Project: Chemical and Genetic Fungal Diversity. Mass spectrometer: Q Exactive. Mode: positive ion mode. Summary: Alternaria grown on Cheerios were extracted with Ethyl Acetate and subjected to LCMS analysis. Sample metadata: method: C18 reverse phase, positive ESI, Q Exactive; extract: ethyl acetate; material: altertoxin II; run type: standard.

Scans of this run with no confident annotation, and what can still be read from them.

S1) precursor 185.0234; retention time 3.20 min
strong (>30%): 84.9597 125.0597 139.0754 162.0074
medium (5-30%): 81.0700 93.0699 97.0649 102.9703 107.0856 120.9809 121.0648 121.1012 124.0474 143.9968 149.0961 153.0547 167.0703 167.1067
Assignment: Probably not a sample metabolite as such: calcium adduct ion, CaC5H9N2O3+. A better scan would help confirm this. (p = 0.91)

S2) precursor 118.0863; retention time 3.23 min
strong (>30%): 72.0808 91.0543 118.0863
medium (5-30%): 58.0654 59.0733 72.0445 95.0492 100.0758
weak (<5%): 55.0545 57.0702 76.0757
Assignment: The ion is C5H12NO2+. (p = 1.00).
Fragment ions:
  55.0545 C4H7+ (loss of CH5NO2)
  57.0702 C4H9+ (loss of CH3NO2)
  58.0654 C3H8N+ (loss of C2H4O2)
  72.0445 C3H6NO+ (loss of C2H6O)
  72.0808 C4H10N+ (loss of CH2O2)
  76.0757 C3H10NO+ (loss of C2H2O)
  100.0758 C5H10NO+ (loss of H2O)
  118.0863 C5H12NO2+ (precursor)

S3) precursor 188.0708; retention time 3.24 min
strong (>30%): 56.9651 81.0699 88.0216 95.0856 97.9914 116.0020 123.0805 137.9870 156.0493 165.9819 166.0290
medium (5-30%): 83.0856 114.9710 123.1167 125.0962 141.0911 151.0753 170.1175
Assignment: The ion is C11H10NO2+. A better scan would help confirm this. Much of the strong signal is not assigned to this ion.

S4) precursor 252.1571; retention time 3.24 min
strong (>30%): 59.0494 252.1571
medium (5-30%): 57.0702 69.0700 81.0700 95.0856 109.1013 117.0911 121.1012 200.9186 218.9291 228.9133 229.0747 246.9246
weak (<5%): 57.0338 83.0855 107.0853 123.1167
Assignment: Ion C12H23NNaO3+, likely [M+Na]+ of C12H23NO3; structure open. A better scan would help confirm this. (p = 0.71).
Fragment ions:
  57.0338 C3H5O+ (loss of C9H18NNaO2)
  57.0702 C4H9+ (loss of C8H14NNaO3)
  59.0494 C3H7O+ (loss of C9H16NNaO2)
  69.0700 C5H9+ (loss of C7H14NNaO3)
  81.0700 C6H9+ (loss of C6H14NNaO3)
  83.0855 C6H11+ (loss of C6H12NNaO3)
  95.0856 C7H11+ (loss of C5H12NNaO3)
  107.0853 C8H11+ (loss of C4H12NNaO3)
  109.1013 C8H13+ (loss of C4H10NNaO3)
  117.0911 C6H13O2+ (loss of C6H10NNaO)
  121.1012 C9H13+ (loss of C3H10NNaO3)
  123.1167 C9H15+ (loss of C3H8NNaO3)
  252.1571 C12H23NNaO3+ (precursor)

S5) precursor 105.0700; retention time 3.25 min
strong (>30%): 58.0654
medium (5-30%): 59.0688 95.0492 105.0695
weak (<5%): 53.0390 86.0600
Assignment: The ion is C8H9+. A better scan would help confirm this. Much of the strong signal is not assigned to this ion.

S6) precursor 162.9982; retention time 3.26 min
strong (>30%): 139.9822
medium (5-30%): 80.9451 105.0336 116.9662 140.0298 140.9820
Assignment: Reads as inorganic or metal-containing ion. (p = 0.80)

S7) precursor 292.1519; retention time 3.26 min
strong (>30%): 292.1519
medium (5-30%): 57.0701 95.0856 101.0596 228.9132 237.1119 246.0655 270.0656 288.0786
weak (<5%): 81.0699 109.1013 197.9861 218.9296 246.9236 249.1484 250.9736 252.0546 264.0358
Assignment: Tentative composition C14H23NNaO4+. Another ion of the same compound would help confirm this.

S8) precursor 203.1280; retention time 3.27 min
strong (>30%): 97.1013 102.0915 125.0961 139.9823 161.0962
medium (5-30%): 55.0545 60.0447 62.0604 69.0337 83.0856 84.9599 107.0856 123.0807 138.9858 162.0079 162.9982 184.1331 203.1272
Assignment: The ion is C10H19O4+. A better scan would help confirm this.

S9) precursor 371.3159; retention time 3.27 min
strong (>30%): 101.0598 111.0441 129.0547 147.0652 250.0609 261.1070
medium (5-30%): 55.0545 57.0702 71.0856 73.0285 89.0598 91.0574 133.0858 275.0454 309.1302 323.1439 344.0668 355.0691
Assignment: [M+H]+ of C22H42O4; probably Di(2-ethylhexyl) adipate, CCCCC(CC)COC(=O)CCCCC(=O)OCC(CC)CCCC or a near isomer. Likely class: Fatty Acyls. (p = 0.89).
Fragment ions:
  55.0545 C4H7+
  57.0702 C4H9+
  71.0856 C5H11+
  73.0285 C3H5O2+
  101.0598 C5H9O2+
  111.0441 C6H7O2+
  129.0547 C6H9O3+
  147.0652 C6H11O4+
Structure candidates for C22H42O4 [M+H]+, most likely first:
  Di(2-ethylhexyl) adipate, CCCCC(CC)COC(=O)CCCCC(=O)OCC(CC)CCCC (42%)
  something else (58%)

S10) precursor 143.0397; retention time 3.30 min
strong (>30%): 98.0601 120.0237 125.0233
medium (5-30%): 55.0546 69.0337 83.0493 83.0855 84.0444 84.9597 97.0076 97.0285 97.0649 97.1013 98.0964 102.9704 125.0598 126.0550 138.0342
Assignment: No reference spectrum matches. Formula: undetermined. Low-mass fragments fit 98.0601 C5H8NO+, 97.0649 C6H9O+, 84.0444 C4H6NO+, 83.0493 C5H7O+, 69.0337 C4H5O+.

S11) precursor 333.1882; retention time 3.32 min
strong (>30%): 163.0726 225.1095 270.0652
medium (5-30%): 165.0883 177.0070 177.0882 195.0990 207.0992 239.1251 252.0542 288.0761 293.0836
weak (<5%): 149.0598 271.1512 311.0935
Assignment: Ion C12H25N6O5+, likely [M+H]+ of C12H24N6O5; structure open.

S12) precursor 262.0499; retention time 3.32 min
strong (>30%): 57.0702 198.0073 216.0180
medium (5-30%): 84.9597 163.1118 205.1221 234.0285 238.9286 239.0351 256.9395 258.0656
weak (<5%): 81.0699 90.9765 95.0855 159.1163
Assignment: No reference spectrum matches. Formula: undetermined. Low-mass fragments fit 57.0702 C4H9+.

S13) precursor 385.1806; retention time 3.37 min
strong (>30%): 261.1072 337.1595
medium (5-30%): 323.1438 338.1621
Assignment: Tentative composition C13H26N6NaO6+. (p = 0.67).
Fragment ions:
  261.1072 C8H15N5O5+•
  323.1438 C11H20N6NaO4+ (loss of C2H6O2)
  337.1595 C12H22N6NaO4+ (loss of CH4O2)
Structure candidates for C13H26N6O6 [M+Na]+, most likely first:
  COCN(COC)c1nc(N(CO)CO)nc(N(COC)COC)n1 (32%)
  COCN(CO)c1nc(N(CO)COC)nc(N(COC)COC)n1 (12%)
  something else (56%)

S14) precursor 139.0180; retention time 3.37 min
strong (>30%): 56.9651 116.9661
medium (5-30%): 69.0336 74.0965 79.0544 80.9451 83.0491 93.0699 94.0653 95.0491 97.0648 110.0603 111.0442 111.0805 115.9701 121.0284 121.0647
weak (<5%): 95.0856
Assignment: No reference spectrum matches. Formula: undetermined.

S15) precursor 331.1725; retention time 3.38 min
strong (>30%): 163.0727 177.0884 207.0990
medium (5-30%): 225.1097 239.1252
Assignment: Tentative composition C12H23N6O5+. (p = 0.78).
Fragment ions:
  163.0727 C6H7N6+ (loss of C6H16O5)
  177.0884 C7H9N6+ (loss of C5H14O5)
  225.1097 C8H13N6O2+ (loss of C4H10O3)
  239.1252 C9H15N6O2+ (loss of C3H8O3)
Structure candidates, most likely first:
  COCN(COC)c1nc(NC=O)nc(N(COC)COC)n1 as [M+H]+ (8%)
  COCN(CO)c1nc(N(CO)COC)nc(N(CO)COC)n1 as [M+H-H2O]+ (6%)
  COCN(CO)c1nc(N(CO)CO)nc(N(COC)COC)n1 as [M+H-H2O]+ (3%)
  something else (83%)

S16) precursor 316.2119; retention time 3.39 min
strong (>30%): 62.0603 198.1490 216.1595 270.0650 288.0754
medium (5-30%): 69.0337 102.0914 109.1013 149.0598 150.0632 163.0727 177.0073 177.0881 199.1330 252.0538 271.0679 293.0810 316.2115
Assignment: Tentative composition C16H30NO5+. (p = 0.63).
Fragment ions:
  62.0603 C2H8NO+
  69.0337 C4H5O+
  102.0914 C5H12NO+
  109.1013 C8H13+
  149.0598 C9H9O2+ (loss of C7H21NO3)
  198.1490 C11H20NO2+ (loss of C5H10O3)
  199.1330 C11H19O3+ (loss of C5H11NO2)
  216.1595 C11H22NO3+ (loss of C5H8O2)
  316.2115 C16H30NO5+ (precursor)

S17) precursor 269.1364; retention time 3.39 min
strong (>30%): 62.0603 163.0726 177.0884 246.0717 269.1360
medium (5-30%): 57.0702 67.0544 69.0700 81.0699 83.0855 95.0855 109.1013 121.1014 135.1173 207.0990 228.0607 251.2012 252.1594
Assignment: Tentative composition C12H22NaO5+. Another ion of the same compound would help confirm this. (p = 0.89).
Fragment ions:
  57.0702 C4H9+
  67.0544 C5H7+
  69.0700 C5H9+
  81.0699 C6H9+ (loss of C6H13NaO5)
  83.0855 C6H11+ (loss of C6H11NaO5)
  95.0855 C7H11+ (loss of C5H11NaO5)
  109.1013 C8H13+ (loss of C4H9NaO5)
  121.1014 C9H13+ (loss of C3H9NaO5)
  135.1173 C10H15+ (loss of C2H7NaO5)
  163.0726 C8H12NaO2+ (loss of C4H10O3)
  177.0884 C9H14NaO2+ (loss of C3H8O3)
  207.0990 C10H16NaO3+ (loss of C2H6O2)
  269.1360 C12H22NaO5+ (precursor)

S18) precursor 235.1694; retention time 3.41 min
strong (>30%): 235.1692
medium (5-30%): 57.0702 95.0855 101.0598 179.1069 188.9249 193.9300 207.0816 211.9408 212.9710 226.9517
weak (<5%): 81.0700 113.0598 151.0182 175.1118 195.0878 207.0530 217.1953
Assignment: Ion C15H23O2+, likely [M+H]+ of C15H22O2; structure open. (p = 0.92).
Fragment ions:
  57.0702 C4H9+ (loss of C11H14O2)
  81.0700 C6H9+ (loss of C9H14O2)
  95.0855 C7H11+ (loss of C8H12O2)
  101.0598 C5H9O2+ (loss of C10H14)
  113.0598 C6H9O2+ (loss of C9H14)
  175.1118 C12H15O+ (loss of C3H8O)
  179.1069 C11H15O2+ (loss of C4H8)
  235.1692 C15H23O2+ (precursor)

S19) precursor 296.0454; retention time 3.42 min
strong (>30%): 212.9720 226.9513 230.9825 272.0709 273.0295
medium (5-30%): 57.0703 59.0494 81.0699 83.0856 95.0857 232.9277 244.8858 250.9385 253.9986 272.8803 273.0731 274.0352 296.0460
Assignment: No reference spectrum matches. Formula: undetermined. Mass differences fit C3H6 to 253.9986. Low-mass fragments fit 95.0857 C7H11+, 83.0856 C6H11+, 81.0699 C6H9+, 59.0494 C3H7O+, 57.0703 C4H9+.

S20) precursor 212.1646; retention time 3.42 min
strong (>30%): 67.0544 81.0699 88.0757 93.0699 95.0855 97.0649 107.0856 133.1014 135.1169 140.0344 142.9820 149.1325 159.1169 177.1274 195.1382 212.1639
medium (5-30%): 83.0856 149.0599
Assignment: Ion C12H22NO2+, likely [M+H]+ of C12H21NO2; structure open. (p = 0.77).
Fragment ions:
  67.0544 C5H7+ (loss of C7H15NO2)
  81.0699 C6H9+ (loss of C6H13NO2)
  83.0856 C6H11+ (loss of C6H11NO2)
  88.0757 C4H10NO+ (loss of C8H12O)
  93.0699 C7H9+ (loss of C5H13NO2)
  95.0855 C7H11+ (loss of C5H11NO2)
  97.0649 C6H9O+ (loss of C6H13NO)
  107.0856 C8H11+ (loss of C4H11NO2)
  133.1014 C10H13+ (loss of C2H9NO2)
  135.1169 C10H15+ (loss of C2H7NO2)
  149.1325 C11H17+ (loss of CH5NO2)
  159.1169 C12H15+ (loss of 2 H2O + NH3)
  177.1274 C12H17O+ (loss of H2O + NH3)
  195.1382 C12H19O2+ (loss of NH3)
  212.1639 C12H22NO2+ (precursor)

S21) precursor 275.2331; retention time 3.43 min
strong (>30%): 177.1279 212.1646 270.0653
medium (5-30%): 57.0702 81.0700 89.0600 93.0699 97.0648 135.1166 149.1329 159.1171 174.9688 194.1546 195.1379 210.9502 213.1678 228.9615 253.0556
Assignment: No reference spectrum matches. Formula: undetermined. Low-mass fragments fit 97.0648 C6H9O+, 89.0600 C4H9O2+, 81.0700 C6H9+, 57.0702 C4H9+.

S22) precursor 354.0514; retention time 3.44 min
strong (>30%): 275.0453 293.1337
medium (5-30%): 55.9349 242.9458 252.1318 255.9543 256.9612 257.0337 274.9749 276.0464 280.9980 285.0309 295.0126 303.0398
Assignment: Probably not a sample metabolite as such: iron adduct ion, FeC13H18N2O6+. (p = 0.64)

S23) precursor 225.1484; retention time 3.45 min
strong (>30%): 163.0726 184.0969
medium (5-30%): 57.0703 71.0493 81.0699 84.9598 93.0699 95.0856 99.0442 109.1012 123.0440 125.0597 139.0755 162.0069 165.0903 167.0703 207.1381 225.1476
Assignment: Tentative composition C13H21O3+. Much of the strong signal is not assigned to this ion.

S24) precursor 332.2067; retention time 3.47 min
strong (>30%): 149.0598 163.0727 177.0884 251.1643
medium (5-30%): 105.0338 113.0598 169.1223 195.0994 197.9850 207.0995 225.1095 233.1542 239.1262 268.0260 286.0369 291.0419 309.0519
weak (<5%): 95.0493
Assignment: The ion is C16H30NO6+. A better scan would help confirm this. Much of the strong signal is not assigned to this ion.

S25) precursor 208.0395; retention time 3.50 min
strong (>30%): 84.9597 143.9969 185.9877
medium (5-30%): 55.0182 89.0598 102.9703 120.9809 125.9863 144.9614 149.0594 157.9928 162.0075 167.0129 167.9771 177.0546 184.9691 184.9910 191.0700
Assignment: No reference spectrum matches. Formula: undetermined. Low-mass fragments fit 89.0598 C4H9O2+, 55.0182 C3H3O+.
